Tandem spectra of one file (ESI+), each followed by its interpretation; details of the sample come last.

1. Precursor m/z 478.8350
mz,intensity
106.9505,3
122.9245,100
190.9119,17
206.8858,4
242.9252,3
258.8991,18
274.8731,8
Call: Likely inorganic or metal-containing ion. (p = 0.80). Retention time: 59 s.

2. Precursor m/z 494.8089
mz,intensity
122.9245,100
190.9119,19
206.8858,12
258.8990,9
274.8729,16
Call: Likely inorganic or metal-containing ion. (p = 0.80). Retention time: 59 s.

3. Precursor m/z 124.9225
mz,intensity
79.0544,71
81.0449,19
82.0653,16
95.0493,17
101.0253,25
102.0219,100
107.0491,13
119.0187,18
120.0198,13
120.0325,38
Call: Formula: undetermined. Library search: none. Retention time: 60 s.

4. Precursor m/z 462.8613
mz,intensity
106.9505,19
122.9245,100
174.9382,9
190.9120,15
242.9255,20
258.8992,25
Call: Likely inorganic or metal-containing ion. (p = 0.80). Retention time: 62 s.

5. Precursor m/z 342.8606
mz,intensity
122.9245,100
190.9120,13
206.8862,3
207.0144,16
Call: Likely inorganic or metal-containing ion. (p = 0.80). Retention time: 63 s.

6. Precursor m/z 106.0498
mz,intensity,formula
70.0290,9,C3H4NO+ (2 H2O lost)
88.0393,100,C3H6NO2+ (H2O lost)
106.0498,23,C3H8NO3+ (precursor)
Call: Likely SERINE, NC(CO)C(=O)O (C3H7NO3, [M+H]+). Likely class: Carboxylic acids and derivatives. (p = 0.75). Retention time: 65 s.
Structure candidates for C3H7NO3 [M+H]+, most likely first: SERINE, NC(CO)C(=O)O: 0.75; none of these: 0.25

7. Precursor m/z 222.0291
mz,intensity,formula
85.0285,30,
86.0965,100,C5H12N+ (H2KO4P lost)
97.0284,20,
104.1070,28,C5H14NO+ choline
143.0188,19,
155.0187,31,
161.0291,13,
162.9557,79,C2H5KO4P+ (C3H9N lost)
173.0293,31,
222.0296,95,C5H14KNO4P+ (precursor)
Call: Likely Phosphocholine, C[N+](C)(C)CCOP(=O)([O-])O (C5H14NO4P, [M+K]+). This scan alone may not settle the call. (p = 0.86). Retention time: 66 s.
Structure candidates for C5H14NO4P [M+K]+, most likely first: Phosphocholine, C[N+](C)(C)CCOP(=O)([O-])O: 0.86; none of these: 0.14

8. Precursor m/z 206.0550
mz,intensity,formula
86.0965,33,C5H12N+ (H2NaO4P lost)
146.9818,100,C2H5NaO4P+ (C3H9N lost)
206.0553,31,C5H14NNaO4P+ (precursor)
Call: Likely Phosphocholine, C[N+](C)(C)CCOP(=O)([O-])O (C5H14NO4P, [M+Na]+). Likely class: Organic phosphoric acids and derivatives. (p = 0.89). Retention time: 67 s.
Structure candidates for C5H14NO4P [M+Na]+, most likely first: Phosphocholine, C[N+](C)(C)CCOP(=O)([O-])O: 0.89; none of these: 0.11

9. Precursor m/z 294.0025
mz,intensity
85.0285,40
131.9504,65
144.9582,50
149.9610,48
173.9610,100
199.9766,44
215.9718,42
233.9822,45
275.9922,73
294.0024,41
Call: Likely inorganic or metal-containing ion. (p = 0.80). Retention time: 67 s.

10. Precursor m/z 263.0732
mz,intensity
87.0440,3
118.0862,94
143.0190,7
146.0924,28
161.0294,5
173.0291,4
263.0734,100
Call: Formula: undetermined. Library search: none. Retention time: 68 s.

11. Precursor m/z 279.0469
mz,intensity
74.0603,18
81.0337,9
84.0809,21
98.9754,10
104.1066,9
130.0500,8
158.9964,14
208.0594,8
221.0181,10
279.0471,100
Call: Small ions: 81.0337 C5H5O+, 74.0603 C3H8NO+. Formula: undetermined. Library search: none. Retention time: 68 s.

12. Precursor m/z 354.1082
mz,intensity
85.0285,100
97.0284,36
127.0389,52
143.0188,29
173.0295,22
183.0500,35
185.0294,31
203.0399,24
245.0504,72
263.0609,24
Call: Small ions: 127.0389 C6H7O3+, 97.0284 C5H5O2+, 85.0285 C4H5O2+. Formula: undetermined. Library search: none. Retention time: 70 s.

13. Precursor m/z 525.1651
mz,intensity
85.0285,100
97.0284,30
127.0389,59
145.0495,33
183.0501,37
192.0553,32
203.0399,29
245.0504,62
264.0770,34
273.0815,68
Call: Small ions: 127.0389 C6H7O3+, 97.0284 C5H5O2+, 85.0285 C4H5O2+. Formula: undetermined. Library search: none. Retention time: 71 s.

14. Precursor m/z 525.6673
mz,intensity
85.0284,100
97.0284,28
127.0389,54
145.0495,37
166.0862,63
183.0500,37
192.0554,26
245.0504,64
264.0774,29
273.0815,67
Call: Small ions: 127.0389 C6H7O3+, 97.0284 C5H5O2+, 85.0284 C4H5O2+. Formula: undetermined. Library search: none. Retention time: 71 s.

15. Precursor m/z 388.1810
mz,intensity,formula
84.0807,72,
85.0284,85,C4H5O2+
86.0965,50,
97.0284,72,C5H5O2+
109.0286,51,C6H5O2+
127.0389,100,C6H7O3+
129.1024,80,
145.0495,62,C6H9O4+
173.0445,34,C7H9O5+
191.0541,39,C7H11O6+ (C7H19NO5 lost)
Call: Composition C14H30NO11+; not identified further. This scan alone may not settle the call. (p = 0.96). Retention time: 75 s.

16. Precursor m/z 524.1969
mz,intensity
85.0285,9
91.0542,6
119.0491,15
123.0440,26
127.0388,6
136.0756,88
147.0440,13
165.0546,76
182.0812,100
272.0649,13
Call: Small ions: 136.0756 C8H10NO+, 127.0388 C6H7O3+, 123.0440 C7H7O2+, 91.0542 C7H7+, 85.0285 C4H5O2+. Formula: undetermined. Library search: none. Retention time: 75 s.

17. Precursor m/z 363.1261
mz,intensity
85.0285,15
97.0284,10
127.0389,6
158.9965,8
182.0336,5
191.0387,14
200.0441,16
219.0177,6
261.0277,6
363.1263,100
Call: Likely calcium adduct ion: CaC13H27N2O5S+. (p = 0.63). Retention time: 76 s.

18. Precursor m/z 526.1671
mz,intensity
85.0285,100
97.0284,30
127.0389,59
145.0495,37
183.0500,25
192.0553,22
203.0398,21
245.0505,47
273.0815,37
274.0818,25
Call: Small ions: 127.0389 C6H7O3+, 97.0284 C5H5O2+, 85.0285 C4H5O2+. Tentative formulas, best first: C22H28N3O12+, score 0.21; C25H29NNaO10+, score 0.13. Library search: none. Retention time: 77 s.

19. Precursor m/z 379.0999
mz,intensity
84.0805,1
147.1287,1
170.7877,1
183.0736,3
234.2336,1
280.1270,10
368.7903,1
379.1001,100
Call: Small ions: 84.0805 C5H10N+. Tentative formulas, best first: C19H18ClF2N2O2+, score 0.19; C18H18F2N2O3P+, score 0.11. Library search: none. Retention time: 77 s.

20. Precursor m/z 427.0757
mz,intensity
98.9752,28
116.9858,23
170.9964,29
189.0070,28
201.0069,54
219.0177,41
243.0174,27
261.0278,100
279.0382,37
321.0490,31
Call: Tentative formulas, best first: C11H25O13P2+, score 0.19. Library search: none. Retention time: 80 s.

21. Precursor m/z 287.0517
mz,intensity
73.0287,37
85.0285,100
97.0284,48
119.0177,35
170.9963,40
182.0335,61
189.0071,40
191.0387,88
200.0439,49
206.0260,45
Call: Small ions: 97.0284 C5H5O2+, 85.0285 C4H5O2+, 73.0287 C3H5O2+. Formula: undetermined. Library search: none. Retention time: 81 s.

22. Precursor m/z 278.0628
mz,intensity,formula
84.0809,100,C5H10N+ (C6H3NaO6 lost)
85.0841,30,
102.0313,6,C5H5NNa+ (C6H8O6 lost)
130.0863,28,
131.0898,11,
146.0212,75,C6H5NNaO2+ (C5H8O4 lost)
213.1233,17,
214.1267,16,
259.1288,6,
260.1317,8,
Call: Ion C11H13NNaO6+, likely [M+Na]+ of C11H13NO6; structure open. (p = 0.70). Retention time: 84 s.
Structure candidates for C11H13NO6 [M+Na]+, most likely first: ribosylnicotinic acid, O=C([O-])c1ccc[n+](C2OC(CO)C(O)C2O)c1: 0.32; none of these: 0.68

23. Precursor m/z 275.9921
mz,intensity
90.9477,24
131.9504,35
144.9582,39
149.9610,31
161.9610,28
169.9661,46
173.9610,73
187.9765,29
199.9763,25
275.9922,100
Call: Likely inorganic or metal-containing ion. (p = 0.80). Retention time: 88 s.

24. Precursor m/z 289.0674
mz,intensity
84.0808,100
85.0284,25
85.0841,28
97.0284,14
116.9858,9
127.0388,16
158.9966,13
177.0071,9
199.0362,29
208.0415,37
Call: Small ions: 127.0388 C6H7O3+, 97.0284 C5H5O2+, 85.0284 C4H5O2+, 84.0808 C5H10N+. Formula: undetermined. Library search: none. Retention time: 96 s.

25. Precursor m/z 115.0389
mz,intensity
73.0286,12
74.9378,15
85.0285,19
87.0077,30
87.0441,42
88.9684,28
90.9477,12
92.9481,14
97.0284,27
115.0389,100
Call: Neutral losses: H2O to 97.0284, CO to 87.0441, C2H4 to 87.0077, CH2O to 85.0285. Small ions: 97.0284 C5H5O2+, 87.0441 C4H7O2+, 87.0077 C3H3O3+, 85.0285 C4H5O2+, 73.0286 C3H5O2+. Formula: undetermined. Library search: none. Retention time: 96 s.

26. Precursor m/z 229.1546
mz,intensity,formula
70.0654,14,C4H8N+ (C7H13NO3 lost)
84.0808,1,C5H10N+ (C6H11NO3 lost)
114.0548,2,C5H8NO2+ (C6H13NO lost)
124.0758,2,C7H10NO+ (C4H11NO2 lost)
127.0389,1,C6H7O3+ (C5H14N2 lost)
142.0863,23,C7H12NO2+ (C4H9NO lost)
170.0811,2,C8H12NO3+ (C3H9N lost)
229.1546,100,C11H21N2O3+ (precursor)
Call: [M]+ of C11H21N2O3; best candidate, uncertain: Tmap, CC(C(=O)N1CCCC1C(=O)[O-])[N+](C)(C)C. Likely class: Carboxylic acids and derivatives. (p = 0.69). Retention time: 97 s.
Structure candidates for C11H20N2O3 [M]+, most likely first: Tmap, CC(C(=O)N1CCCC1C(=O)[O-])[N+](C)(C)C: 0.69; none of these: 0.31

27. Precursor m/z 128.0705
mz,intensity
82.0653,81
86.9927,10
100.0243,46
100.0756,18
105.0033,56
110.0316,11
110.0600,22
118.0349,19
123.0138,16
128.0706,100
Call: Composition C6H10NO2+; not identified further. Retention time: 98 s.

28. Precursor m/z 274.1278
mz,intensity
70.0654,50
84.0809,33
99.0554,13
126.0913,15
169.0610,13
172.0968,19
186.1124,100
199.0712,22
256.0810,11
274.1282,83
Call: Tentative formulas, best first: C12H20NO6+, score 0.87. If right, neutral C12H19NO6, [M+H]+. If C12H20NO6+: assigned ions: 186.1124 C9H16NO3+, 172.0968 C8H14NO3+, 126.0913 C7H12NO+, 84.0809 C5H10N+, 70.0654 C4H8N+. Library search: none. Retention time: 106 s.

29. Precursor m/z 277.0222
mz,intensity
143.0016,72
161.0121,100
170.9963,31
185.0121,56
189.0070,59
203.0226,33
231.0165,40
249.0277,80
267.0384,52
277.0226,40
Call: Likely metal adduct ion. (p = 0.77). Retention time: 107 s.

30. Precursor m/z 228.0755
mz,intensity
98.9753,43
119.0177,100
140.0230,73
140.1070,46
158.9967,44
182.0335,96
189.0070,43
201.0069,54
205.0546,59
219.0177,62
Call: Likely calcium adduct ion: CaC6H17N2O3Na+. (p = 0.52). Retention time: 111 s.

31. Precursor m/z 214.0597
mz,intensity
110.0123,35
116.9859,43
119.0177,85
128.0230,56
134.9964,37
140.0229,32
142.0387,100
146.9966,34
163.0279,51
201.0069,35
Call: Formula: undetermined. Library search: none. Retention time: 113 s.

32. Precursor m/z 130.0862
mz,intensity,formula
71.9296,10,
84.0445,100,C4H6NO+ (C2H6O lost)
84.0809,7,C5H10N+ (CH2O2 lost)
88.0757,3,
89.9399,3,
97.0076,31,
107.9504,9,
120.0236,6,
125.9610,19,
130.0862,15,C6H12NO2+ (precursor)
Call: Ion C6H12NO2+, likely [M+H]+ of C6H11NO2; structure open. This scan alone may not settle the call. (p = 0.81). Retention time: 121 s.

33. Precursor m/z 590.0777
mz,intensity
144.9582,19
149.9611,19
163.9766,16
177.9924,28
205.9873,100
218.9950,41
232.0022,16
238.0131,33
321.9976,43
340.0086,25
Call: Tentative formulas, best first: C17H26N3O16P2+, score 0.83. If right, neutral C17H25N3O16P2, [M+H]+. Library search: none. Retention time: 125 s.

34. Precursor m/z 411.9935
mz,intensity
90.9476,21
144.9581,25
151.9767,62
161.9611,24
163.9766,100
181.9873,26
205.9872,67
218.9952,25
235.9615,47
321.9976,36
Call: Likely inorganic or metal-containing ion. (p = 0.80). Retention time: 125 s.

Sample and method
Organism: Solanum lycopersicum
MS platform: Q Exactive
Extract: methanol-water (1:1)
Material: Seedling
Time: 2 days post planting
Method: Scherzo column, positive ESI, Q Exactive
Dataset: Tomato Endophyte Positive Mode
MassIVE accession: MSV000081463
